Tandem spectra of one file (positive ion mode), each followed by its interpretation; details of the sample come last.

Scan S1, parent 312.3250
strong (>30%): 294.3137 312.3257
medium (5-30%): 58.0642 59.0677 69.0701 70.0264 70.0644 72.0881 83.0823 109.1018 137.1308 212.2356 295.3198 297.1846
C20H42NO+; most likely C20H41NO as [M+H]+. No structure assigned. Estimated probability 0.80. RT 465 s.
Assigned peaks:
58.0642 C3H8N+
69.0701 C5H9+
70.0644 C4H8N+
109.1018 C8H13+
294.3137 C20H40N+ (H2O lost)
312.3257 precursor

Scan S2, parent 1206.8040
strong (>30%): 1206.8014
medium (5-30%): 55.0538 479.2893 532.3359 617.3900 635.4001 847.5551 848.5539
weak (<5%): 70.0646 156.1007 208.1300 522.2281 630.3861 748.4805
Low-mass fragments fit 70.0646 C4H8N+, 55.0538 C4H7+. Possible markers: 70.0646 (proline immonium). RT 456 s.

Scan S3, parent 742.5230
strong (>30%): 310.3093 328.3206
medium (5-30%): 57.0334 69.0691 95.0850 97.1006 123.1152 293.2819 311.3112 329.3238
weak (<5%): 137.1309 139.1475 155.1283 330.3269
Low-mass fragments fit 97.1006 C7H13+, 95.0850 C7H11+, 69.0691 C5H9+, 57.0334 C3H5O+. RT 458 s.

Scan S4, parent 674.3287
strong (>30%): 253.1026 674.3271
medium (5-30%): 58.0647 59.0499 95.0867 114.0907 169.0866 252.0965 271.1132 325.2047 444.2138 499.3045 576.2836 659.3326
Low-mass fragments fit 169.0866 C9H13O3+, 59.0499 C3H7O+, 58.0647 C3H8N+. RT 466 s.

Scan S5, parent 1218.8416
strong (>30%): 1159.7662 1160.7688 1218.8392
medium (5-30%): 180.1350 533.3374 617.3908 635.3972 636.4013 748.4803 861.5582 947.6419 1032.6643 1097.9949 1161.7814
[M+H]+ of C62H111N11O13; a weak lead is CC=CCC(C)C(O)C1C(=O)NC(CC)C(=O)N(C)CC(=O)N(C)C(CC(C)C)C(=O)NC(C(C)C)C(=O)N(C)C(CC(C)C)C(=O)NC(CO)C(=O)NC(C)C(=O)N(C)C(CC(C)C)C(=O)N(C)C(CC(C)C)C(=O)N(C)C(C(C)C)C(=O)N1C or something close to it. Likely class: Peptidomimetics. A better scan would help confirm this. Estimated probability 0.52. RT 466 s.
Assigned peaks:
180.1350 C6H18N3O3+
1159.7662 C59H103N10O13+ (C3H9N lost)
1161.7814 C59H105N10O13+ (C3H7N lost)
1218.8392 precursor
Possible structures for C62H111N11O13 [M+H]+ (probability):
0.24 Cyclosporin C, CC=CCC(C)C(O)C1C(=O)NC(C(C)O)C(=O)N(C)CC(=O)N(C)C(CC(C)C)C(=O)NC(C(C)C)C(=O)N(C)C(CC(C)C)C(=O)NC(C)C(=O)NC(C)C(=O)N(C)C(CC(C)C)C(=O)N(C)C(CC(C)C)C(=O)N(C)C(C(C)C)C(=O)N1C
0.06 [8'-Hydroxy-MeBmt]1-CsA, CCC1NC(=O)C(C(O)C(C)CC=CCO)N(C)C(=O)C(C(C)C)N(C)C(=O)C(CC(C)C)N(C)C(=O)C(CC(C)C)N(C)C(=O)C(C)NC(=O)C(C)NC(=O)C(CC(C)C)N(C)C(=O)C(C(C)C)NC(=O)C(CC(C)C)N(C)C(=O)CN(C)C1=O
0.05 CC=CCC(C)C(O)C1C(=O)NC(CC)C(=O)N(C)CC(=O)N(C)C(CC(C)C)C(=O)NC(C(C)C)C(=O)N(C)C(CC(C)C)C(=O)NC(C)C(=O)NC(C)C(=O)N(C)C(CC(C)C)C(=O)N(C)C(CC(C)C)C(=O)N(C)C(O)(C(C)C)C(=O)N1C
0.05 CC=CCC(C)C(O)C1C(=O)NC(CC)C(=O)N(C)CC(=O)N(C)C(CC(C)C)C(=O)NC(C(C)C)C(=O)N(C)C(CC(C)C)C(=O)NC(CO)C(=O)NC(C)C(=O)N(C)C(CC(C)C)C(=O)N(C)C(CC(C)C)C(=O)N(C)C(C(C)C)C(=O)N1C
0.04 CC=CCC(C)C(O)C1C(=O)NC(CC)C(=O)N(C)CC(=O)N(C)C(CC(C)C)C(=O)NC(C)(C(C)O)C(=O)N(C)C(CC(C)C)C(=O)NC(C)C(=O)NC(C)C(=O)N(C)C(CC(C)C)C(=O)N(C)C(CC(C)C)C(=O)N(C)C(C(C)C)C(=O)N1C
0.56 other

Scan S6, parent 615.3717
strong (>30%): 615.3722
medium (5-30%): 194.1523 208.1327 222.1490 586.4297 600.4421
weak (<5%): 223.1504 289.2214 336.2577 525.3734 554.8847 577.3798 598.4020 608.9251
Not annotated. RT 464 s.

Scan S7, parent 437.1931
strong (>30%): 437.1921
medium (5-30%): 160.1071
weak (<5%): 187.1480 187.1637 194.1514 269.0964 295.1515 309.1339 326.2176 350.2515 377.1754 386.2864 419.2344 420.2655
Ion formula probably C24H30NaO6+. A better scan would help confirm this. RT 467 s.

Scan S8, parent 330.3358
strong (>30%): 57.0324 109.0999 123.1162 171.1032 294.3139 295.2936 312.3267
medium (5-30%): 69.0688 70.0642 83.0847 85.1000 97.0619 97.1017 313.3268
Ion formula probably C20H44NO2+. Estimated probability 0.87. RT 468 s.
Assigned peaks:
69.0688 C5H9+
70.0642 C4H8N+
83.0847 C6H11+
97.1017 C7H13+
123.1162 C9H15+
294.3139 C20H40N+ (2 H2O lost)
312.3267 C20H42NO+ (H2O lost)

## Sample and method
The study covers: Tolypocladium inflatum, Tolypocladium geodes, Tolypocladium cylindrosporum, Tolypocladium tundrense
Acquired on: 6545 Q-TOF LC/MS
Preparation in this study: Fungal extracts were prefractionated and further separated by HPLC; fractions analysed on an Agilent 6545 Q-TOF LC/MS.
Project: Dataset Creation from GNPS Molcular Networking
